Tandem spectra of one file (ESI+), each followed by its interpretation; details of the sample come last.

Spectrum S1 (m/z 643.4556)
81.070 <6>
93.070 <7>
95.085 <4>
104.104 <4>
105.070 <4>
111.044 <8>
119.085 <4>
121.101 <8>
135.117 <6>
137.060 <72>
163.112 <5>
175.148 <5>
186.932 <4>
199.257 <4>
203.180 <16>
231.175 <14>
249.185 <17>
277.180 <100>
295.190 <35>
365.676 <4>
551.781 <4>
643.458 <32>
Ion formula probably C37H64NaO7+. This ion alone may not settle the call. Elutes at 6.4 min.
Fragment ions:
- 643.458: C37H64NaO7+ (precursor)
- 295.190: C17H27O4+
- 277.180: C17H25O3+
- 249.185: C16H25O2+
- 231.175: C16H23O+
- 203.180: C15H23+
- 175.148: C13H19+
- 163.112: C11H15O+
- 137.060: C8H9O2+
- 135.117: C10H15+
- 121.101: C9H13+
- 111.044: C6H7O2+
- 105.070: C8H9+
- 95.085: C7H11+
- 93.070: C7H9+
- 81.070: C6H9+

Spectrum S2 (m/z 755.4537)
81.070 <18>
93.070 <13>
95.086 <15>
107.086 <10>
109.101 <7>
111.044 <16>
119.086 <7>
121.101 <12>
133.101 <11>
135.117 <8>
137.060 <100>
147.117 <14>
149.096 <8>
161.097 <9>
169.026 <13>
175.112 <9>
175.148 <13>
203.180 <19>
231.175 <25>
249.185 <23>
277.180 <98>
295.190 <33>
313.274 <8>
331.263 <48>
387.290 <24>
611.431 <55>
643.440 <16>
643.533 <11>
Small ions: 149.096 C10H13O+, 147.117 C11H15+, 135.117 C10H15+, 133.101 C10H13+, 121.101 C9H13+, 119.086 C9H11+, 111.044 C6H7O2+, 109.101 C8H13+, 107.086 C8H11+, 95.086 C7H11+, 93.070 C7H9+, 81.070 C6H9+. Ranked ion formulas (unconfirmed): C47H63O8+, score 0.42. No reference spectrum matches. Elutes at 6.4 min.

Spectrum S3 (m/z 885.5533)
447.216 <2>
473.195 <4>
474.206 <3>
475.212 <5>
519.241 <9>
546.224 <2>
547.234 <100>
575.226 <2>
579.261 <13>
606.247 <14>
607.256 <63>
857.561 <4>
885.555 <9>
[M+H]+ of C55H72N4O6; a weak lead is Pheophytin-b, C=Cc1c(C)c2cc3nc(c4c5[nH]c(cc6nc(cc1[nH]2)C(C=O)=C6CC)c(C)c5C(=O)C4C(=O)OC)C(CCC(=O)OCC=C(C)CCCC(C)CCCC(C)CCCC(C)C)C3C or something close to it. Elutes at 6.4 min.
Fragment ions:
- 885.555: C55H73N4O6+ (precursor)
- 857.561: C54H73N4O5+ loss of CO
- 607.256: C35H35N4O6+
- 606.247: C35H34N4O6+•
- 579.261: C34H35N4O5+
- 547.234: C33H31N4O4+
Chance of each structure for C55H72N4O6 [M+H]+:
- Pheophytin-b, C=Cc1c(C)c2cc3nc(c4c5[nH]c(cc6nc(cc1[nH]2)C(C=O)=C6CC)c(C)c5C(=O)C4C(=O)OC)C(CCC(=O)OCC=C(C)CCCC(C)CCCC(C)CCCC(C)C)C3C, p=0.66
- not listed, p=0.34

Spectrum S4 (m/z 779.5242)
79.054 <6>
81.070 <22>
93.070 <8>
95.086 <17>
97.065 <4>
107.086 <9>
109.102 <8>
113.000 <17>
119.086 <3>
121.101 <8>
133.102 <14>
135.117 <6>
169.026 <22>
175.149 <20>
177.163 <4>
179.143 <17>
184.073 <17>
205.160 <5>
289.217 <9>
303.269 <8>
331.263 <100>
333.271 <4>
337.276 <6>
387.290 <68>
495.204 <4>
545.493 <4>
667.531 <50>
Small ions: 135.117 C10H15+, 133.102 C10H13+, 121.101 C9H13+, 109.102 C8H13+, 107.086 C8H11+, 95.086 C7H11+, 93.070 C7H9+, 81.070 C6H9+, 79.054 C6H7+. No formula scored well. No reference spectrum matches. Elutes at 6.4 min.

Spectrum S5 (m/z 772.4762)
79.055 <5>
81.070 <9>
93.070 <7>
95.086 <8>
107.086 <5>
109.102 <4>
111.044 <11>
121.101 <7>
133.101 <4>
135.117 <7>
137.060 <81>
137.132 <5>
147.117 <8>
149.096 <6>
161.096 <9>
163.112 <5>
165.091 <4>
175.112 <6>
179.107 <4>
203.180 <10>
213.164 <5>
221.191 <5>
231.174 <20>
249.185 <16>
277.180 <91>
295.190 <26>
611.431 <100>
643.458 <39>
Small ions: 163.112 C11H15O+, 149.096 C10H13O+, 147.117 C11H15+, 135.117 C10H15+, 121.101 C9H13+, 111.044 C6H7O2+, 107.086 C8H11+, 95.086 C7H11+, 93.070 C7H9+, 81.070 C6H9+, 79.055 C6H7+. No formula scored well. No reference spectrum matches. Elutes at 6.4 min.

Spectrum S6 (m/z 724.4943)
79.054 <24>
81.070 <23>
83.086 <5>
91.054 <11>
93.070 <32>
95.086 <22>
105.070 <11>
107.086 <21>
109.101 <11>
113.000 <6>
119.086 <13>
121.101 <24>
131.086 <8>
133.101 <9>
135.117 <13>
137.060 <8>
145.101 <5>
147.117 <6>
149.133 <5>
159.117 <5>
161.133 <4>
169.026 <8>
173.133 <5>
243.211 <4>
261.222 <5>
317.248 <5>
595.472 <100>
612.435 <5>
Ion formula probably C40H71NO8P+. Elutes at 6.4 min.
Fragment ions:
- 317.248: C21H33O2+
- 261.222: C18H29O+
- 243.211: C18H27+
- 173.133: C13H17+
- 169.026: C4H10O5P+
- 161.133: C12H17+
- 159.117: C12H15+
- 149.133: C11H17+
- 147.117: C11H15+
- 145.101: C11H13+
- 137.060: C8H9O2+
- 135.117: C10H15+
- 133.101: C10H13+
- 131.086: C10H11+
- 121.101: C9H13+
- 119.086: C9H11+
- 113.000: CH6O4P+
- 109.101: C8H13+
- 107.086: C8H11+
- 105.070: C8H9+
- 95.086: C7H11+
- 93.070: C7H9+
- 91.054: C7H7+
- 83.086: C6H11+
- 81.070: C6H9+
- 79.054: C6H7+

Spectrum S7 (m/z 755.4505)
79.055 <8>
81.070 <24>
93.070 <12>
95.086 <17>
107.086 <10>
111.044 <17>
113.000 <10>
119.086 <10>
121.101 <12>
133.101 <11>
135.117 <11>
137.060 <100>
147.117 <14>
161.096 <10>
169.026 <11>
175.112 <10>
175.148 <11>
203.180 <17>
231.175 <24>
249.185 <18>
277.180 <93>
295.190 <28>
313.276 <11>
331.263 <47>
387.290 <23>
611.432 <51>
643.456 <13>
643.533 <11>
Small ions: 147.117 C11H15+, 135.117 C10H15+, 133.101 C10H13+, 121.101 C9H13+, 119.086 C9H11+, 111.044 C6H7O2+, 107.086 C8H11+, 95.086 C7H11+, 93.070 C7H9+, 81.070 C6H9+, 79.055 C6H7+. Ranked ion formulas (unconfirmed): C40H68O11P+, score 0.22. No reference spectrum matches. Elutes at 6.5 min.

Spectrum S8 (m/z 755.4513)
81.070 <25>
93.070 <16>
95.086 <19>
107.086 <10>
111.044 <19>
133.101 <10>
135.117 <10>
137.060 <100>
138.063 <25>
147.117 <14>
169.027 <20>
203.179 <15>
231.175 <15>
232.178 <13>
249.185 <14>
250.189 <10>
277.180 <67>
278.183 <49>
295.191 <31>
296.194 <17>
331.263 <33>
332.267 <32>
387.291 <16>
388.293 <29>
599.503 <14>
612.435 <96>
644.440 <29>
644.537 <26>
Small ions: 147.117 C11H15+, 135.117 C10H15+, 133.101 C10H13+, 111.044 C6H7O2+, 107.086 C8H11+, 95.086 C7H11+, 93.070 C7H9+, 81.070 C6H9+. No formula scored well. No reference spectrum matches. Elutes at 6.5 min.

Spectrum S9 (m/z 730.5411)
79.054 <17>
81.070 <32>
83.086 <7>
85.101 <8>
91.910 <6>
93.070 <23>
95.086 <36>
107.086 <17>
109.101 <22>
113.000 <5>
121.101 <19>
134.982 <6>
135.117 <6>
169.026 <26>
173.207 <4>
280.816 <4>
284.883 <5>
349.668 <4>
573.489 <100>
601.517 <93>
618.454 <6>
Ion formula probably C40H77NO8P+. Elutes at 6.5 min.
Fragment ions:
- 601.517: C39H69O4+ loss of CH8NO4P
- 573.489: C37H65O4+ loss of C3H12NO4P
- 169.026: C4H10O5P+
- 135.117: C10H15+
- 121.101: C9H13+
- 113.000: CH6O4P+
- 109.101: C8H13+
- 107.086: C8H11+
- 95.086: C7H11+
- 93.070: C7H9+
- 85.101: C6H13+
- 83.086: C6H11+
- 81.070: C6H9+
- 79.054: C6H7+

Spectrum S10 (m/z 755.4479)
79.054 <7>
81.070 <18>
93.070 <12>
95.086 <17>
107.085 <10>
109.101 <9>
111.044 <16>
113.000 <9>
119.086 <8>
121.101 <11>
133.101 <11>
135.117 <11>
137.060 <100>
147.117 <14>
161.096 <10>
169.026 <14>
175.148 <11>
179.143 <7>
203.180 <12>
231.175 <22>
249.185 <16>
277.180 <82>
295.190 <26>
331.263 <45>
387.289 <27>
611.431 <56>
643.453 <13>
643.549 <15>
Small ions: 147.117 C11H15+, 135.117 C10H15+, 133.101 C10H13+, 121.101 C9H13+, 119.086 C9H11+, 111.044 C6H7O2+, 109.101 C8H13+, 107.085 C8H11+, 95.086 C7H11+, 93.070 C7H9+, 81.070 C6H9+, 79.054 C6H7+. No formula scored well. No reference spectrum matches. Elutes at 6.5 min.

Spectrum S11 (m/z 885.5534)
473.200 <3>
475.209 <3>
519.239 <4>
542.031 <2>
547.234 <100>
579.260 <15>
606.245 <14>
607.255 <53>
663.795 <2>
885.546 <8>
[M+H]+ of C55H72N4O6; a weak lead is Pheophytin-b, C=Cc1c(C)c2cc3nc(c4c5[nH]c(cc6nc(cc1[nH]2)C(C=O)=C6CC)c(C)c5C(=O)C4C(=O)OC)C(CCC(=O)OCC=C(C)CCCC(C)CCCC(C)CCCC(C)C)C3C or something close to it. Elutes at 6.5 min.
Fragment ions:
- 885.546: C55H73N4O6+ (precursor)
- 607.255: C35H35N4O6+
- 606.245: C35H34N4O6+•
- 579.260: C34H35N4O5+
- 547.234: C33H31N4O4+
Chance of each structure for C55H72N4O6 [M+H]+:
- Pheophytin-b, C=Cc1c(C)c2cc3nc(c4c5[nH]c(cc6nc(cc1[nH]2)C(C=O)=C6CC)c(C)c5C(=O)C4C(=O)OC)C(CCC(=O)OCC=C(C)CCCC(C)CCCC(C)CCCC(C)C)C3C, p=0.66
- not listed, p=0.34

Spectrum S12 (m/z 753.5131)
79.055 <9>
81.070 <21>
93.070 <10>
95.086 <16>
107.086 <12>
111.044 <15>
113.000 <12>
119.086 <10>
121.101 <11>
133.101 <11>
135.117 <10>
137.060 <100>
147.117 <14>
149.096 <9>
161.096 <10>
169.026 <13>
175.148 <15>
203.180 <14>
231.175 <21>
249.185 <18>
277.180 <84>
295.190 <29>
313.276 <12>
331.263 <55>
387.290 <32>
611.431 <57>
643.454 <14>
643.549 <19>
Small ions: 149.096 C10H13O+, 147.117 C11H15+, 135.117 C10H15+, 133.101 C10H13+, 121.101 C9H13+, 119.086 C9H11+, 111.044 C6H7O2+, 107.086 C8H11+, 95.086 C7H11+, 93.070 C7H9+, 81.070 C6H9+, 79.055 C6H7+. Ranked ion formulas (unconfirmed): C40H74NaO11+, score 0.21. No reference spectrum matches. Elutes at 6.5 min.

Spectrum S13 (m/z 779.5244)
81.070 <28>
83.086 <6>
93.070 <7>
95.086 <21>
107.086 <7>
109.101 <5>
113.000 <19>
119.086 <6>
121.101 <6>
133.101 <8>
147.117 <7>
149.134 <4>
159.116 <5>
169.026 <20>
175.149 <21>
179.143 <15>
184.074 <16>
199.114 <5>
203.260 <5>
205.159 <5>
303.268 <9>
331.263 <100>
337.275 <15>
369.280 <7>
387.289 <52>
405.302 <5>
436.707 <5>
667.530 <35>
Small ions: 159.116 C12H15+, 147.117 C11H15+, 133.101 C10H13+, 121.101 C9H13+, 119.086 C9H11+, 107.086 C8H11+, 95.086 C7H11+, 93.070 C7H9+, 83.086 C6H11+, 81.070 C6H9+. No formula scored well. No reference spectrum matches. Elutes at 6.5 min.

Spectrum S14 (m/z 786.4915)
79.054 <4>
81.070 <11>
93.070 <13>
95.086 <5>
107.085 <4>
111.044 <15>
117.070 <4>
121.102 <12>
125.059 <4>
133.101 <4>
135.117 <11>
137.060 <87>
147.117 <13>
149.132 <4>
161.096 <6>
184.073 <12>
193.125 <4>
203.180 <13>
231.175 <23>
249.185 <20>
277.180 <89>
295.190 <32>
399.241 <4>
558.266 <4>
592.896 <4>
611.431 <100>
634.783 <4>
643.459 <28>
Small ions: 147.117 C11H15+, 135.117 C10H15+, 121.102 C9H13+, 111.044 C6H7O2+, 93.070 C7H9+, 81.070 C6H9+. No formula scored well. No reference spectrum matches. Elutes at 6.5 min.

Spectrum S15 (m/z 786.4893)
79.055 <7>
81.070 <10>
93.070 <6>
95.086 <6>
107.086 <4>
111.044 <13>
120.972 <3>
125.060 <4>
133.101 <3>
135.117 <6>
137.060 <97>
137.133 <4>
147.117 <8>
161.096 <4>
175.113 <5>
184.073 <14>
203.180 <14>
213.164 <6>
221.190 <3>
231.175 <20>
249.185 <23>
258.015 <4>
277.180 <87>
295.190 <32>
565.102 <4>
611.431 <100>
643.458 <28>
Small ions: 147.117 C11H15+, 135.117 C10H15+, 111.044 C6H7O2+, 95.086 C7H11+, 93.070 C7H9+, 81.070 C6H9+, 79.055 C6H7+. No formula scored well. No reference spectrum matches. Elutes at 6.5 min.

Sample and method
Species: Cucumis melo
Mass spectrometer: Q Exactive
Material: leaf 3
Treatment: Pseudomonas 1606 and 3610 together
Title: bacterized plants
